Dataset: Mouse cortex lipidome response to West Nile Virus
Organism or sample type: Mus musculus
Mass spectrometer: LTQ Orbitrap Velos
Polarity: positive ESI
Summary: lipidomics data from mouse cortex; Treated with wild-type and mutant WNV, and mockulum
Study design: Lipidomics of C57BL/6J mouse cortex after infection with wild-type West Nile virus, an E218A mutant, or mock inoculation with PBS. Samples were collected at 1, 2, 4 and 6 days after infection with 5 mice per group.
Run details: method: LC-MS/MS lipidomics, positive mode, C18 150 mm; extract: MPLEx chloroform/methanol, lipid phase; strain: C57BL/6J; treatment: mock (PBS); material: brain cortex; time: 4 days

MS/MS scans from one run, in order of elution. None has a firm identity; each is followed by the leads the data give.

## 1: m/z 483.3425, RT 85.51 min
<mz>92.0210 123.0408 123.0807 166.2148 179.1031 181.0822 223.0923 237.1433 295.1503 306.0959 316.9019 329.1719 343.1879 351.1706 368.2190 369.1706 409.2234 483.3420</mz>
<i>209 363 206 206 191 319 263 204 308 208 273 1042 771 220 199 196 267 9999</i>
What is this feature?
Best ion formula, uncertain: C29H48NaO4+. Another ion of the same compound would help confirm this.

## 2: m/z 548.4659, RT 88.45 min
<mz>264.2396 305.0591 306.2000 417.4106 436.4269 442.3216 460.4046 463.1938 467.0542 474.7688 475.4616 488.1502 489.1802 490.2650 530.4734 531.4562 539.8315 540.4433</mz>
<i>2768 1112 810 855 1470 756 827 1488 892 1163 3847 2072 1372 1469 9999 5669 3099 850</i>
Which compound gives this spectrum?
Best ion formula, uncertain: C34H62NO4+. Much of the strong signal is not assigned to this ion.

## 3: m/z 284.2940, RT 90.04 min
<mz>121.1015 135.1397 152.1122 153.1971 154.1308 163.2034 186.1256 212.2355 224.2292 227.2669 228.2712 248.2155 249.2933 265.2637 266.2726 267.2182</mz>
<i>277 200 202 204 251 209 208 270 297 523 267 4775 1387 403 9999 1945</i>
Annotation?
Best ion formula, uncertain: C18H38NO+.

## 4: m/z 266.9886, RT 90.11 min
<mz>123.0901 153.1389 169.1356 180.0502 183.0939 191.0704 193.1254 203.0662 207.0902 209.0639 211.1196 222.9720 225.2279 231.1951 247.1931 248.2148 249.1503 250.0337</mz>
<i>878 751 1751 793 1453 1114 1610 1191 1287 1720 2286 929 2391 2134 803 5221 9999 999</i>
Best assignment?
Likely inorganic or metal-containing ion. This scan alone may not settle the call.
